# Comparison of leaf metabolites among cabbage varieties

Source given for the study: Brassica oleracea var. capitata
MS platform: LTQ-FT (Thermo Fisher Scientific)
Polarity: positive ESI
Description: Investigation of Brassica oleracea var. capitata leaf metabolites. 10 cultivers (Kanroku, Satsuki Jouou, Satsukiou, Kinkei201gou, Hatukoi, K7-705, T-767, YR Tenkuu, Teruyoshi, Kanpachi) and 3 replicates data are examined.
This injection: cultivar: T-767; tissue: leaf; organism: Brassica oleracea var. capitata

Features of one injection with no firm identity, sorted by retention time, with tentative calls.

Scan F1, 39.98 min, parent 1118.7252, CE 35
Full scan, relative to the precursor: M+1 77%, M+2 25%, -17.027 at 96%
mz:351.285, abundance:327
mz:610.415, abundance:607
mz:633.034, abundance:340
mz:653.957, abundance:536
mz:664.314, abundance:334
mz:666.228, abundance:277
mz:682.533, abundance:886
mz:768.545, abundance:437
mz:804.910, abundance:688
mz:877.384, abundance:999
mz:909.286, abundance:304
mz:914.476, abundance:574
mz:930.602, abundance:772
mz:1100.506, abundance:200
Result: Ion formula probably C60H96N9O11+. Another ion of the same compound would help confirm this. Much of the strong signal is not assigned to this ion.

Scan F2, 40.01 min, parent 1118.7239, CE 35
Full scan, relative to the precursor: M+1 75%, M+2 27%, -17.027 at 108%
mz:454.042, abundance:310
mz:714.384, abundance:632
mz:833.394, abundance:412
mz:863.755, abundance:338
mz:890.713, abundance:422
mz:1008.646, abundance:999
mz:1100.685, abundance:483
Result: Ion formula probably C60H96N9O11+. Another ion of the same compound would help confirm this. Confidence 0.71.

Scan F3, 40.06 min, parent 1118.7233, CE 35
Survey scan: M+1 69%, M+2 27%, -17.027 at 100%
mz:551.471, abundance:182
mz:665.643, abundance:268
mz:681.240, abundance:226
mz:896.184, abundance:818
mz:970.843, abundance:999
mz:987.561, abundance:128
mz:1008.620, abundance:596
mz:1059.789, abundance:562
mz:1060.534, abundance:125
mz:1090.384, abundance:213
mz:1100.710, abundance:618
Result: Ion formula probably C60H96N9O11+. Another ion of the same compound would help confirm this. Much of the strong signal is not assigned to this ion.

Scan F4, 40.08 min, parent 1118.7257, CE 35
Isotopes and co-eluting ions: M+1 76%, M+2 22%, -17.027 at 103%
mz:373.092, abundance:226
mz:474.387, abundance:999
mz:618.179, abundance:742
mz:621.509, abundance:925
mz:667.751, abundance:625
mz:908.747, abundance:514
mz:1003.684, abundance:682
mz:1008.604, abundance:502, id:C52H82N9O11+ (loss of C8H14)
mz:1089.121, abundance:581
Result: Ion formula probably C60H96N9O11+. Another ion of the same compound would help confirm this. Confidence 0.69.

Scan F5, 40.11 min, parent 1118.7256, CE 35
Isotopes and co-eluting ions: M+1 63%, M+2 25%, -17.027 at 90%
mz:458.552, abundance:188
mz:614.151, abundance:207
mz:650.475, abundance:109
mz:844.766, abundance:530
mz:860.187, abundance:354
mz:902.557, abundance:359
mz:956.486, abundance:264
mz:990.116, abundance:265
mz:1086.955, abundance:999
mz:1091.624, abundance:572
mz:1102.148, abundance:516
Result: Ion formula probably C60H96N9O11+. Another ion of the same compound would help confirm this. Much of the strong signal is not assigned to this ion.

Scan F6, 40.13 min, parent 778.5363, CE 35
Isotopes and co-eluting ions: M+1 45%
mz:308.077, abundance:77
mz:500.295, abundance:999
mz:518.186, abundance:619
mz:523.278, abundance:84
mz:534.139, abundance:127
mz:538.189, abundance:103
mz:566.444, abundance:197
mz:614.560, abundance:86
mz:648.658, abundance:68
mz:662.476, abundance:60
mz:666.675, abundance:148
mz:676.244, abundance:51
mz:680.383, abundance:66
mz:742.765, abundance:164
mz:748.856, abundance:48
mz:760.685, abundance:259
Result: Ion formula probably C44H77NO8P+. Much of the strong signal is not assigned to this ion.

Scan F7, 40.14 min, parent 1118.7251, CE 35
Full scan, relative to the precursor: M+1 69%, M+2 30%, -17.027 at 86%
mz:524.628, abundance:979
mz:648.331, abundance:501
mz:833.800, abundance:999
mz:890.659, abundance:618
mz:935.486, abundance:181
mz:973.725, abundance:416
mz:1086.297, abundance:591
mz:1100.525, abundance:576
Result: Ion formula probably C60H96N9O11+. Another ion of the same compound would help confirm this. Much of the strong signal is not assigned to this ion.

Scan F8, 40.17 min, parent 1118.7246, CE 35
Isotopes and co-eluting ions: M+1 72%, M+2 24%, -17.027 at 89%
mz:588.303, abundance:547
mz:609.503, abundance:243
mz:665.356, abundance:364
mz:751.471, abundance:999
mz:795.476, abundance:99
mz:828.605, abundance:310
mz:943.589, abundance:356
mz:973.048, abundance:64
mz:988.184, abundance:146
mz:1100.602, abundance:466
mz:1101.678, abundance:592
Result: Ion formula probably C60H96N9O11+. Another ion of the same compound would help confirm this. Confidence 0.82.

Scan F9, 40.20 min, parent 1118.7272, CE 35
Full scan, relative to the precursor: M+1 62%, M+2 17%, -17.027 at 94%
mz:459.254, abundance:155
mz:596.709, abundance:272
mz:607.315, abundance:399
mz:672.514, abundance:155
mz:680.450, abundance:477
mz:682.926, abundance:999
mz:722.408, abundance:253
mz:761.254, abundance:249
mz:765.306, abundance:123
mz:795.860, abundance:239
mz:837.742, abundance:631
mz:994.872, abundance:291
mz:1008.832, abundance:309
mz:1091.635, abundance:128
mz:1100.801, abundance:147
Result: Ion formula probably C60H96N9O11+. Another ion of the same compound would help confirm this. Much of the strong signal is not assigned to this ion.

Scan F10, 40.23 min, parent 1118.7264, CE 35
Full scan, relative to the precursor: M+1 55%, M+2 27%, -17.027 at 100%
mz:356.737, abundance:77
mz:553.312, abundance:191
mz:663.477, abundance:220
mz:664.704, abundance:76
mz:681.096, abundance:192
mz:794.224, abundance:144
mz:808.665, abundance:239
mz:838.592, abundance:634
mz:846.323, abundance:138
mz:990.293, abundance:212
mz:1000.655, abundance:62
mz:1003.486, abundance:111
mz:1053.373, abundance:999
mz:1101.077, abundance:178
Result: Ion formula probably C60H96N9O11+. Another ion of the same compound would help confirm this. Much of the strong signal is not assigned to this ion.

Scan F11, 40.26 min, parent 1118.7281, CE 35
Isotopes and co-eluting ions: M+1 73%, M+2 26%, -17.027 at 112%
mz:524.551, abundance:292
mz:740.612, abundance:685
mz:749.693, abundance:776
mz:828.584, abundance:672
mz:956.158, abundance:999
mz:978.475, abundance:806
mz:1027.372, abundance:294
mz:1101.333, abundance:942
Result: Ion formula probably C60H96N9O11+. Another ion of the same compound would help confirm this. Much of the strong signal is not assigned to this ion.

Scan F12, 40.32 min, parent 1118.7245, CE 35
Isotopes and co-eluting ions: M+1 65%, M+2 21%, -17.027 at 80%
mz:666.303, abundance:171, id:C26H54NO14P2+
mz:698.361, abundance:141
mz:808.684, abundance:999
mz:838.577, abundance:384
mz:1045.383, abundance:366
Result: Ion formula probably C55H110NO17P2+. Confidence 0.51.

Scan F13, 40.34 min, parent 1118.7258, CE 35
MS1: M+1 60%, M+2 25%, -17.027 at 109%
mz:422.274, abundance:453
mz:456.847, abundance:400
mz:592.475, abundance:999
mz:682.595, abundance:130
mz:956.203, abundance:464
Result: Ion formula probably C60H96N9O11+. Another ion of the same compound would help confirm this. Much of the strong signal is not assigned to this ion.

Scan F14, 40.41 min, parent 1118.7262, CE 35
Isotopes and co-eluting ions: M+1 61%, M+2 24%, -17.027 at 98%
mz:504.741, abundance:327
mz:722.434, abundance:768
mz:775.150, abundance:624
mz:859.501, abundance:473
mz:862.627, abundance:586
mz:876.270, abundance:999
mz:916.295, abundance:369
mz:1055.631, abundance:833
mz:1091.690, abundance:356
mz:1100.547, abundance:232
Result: Ion formula probably C60H96N9O11+. Another ion of the same compound would help confirm this.

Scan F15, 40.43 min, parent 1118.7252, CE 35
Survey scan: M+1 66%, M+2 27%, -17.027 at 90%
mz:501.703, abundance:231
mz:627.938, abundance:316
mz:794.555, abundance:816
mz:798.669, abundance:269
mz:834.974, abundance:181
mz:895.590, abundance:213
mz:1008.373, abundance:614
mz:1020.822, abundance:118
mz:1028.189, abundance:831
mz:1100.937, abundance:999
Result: Ion formula probably C60H96N9O11+. Another ion of the same compound would help confirm this. Much of the strong signal is not assigned to this ion.
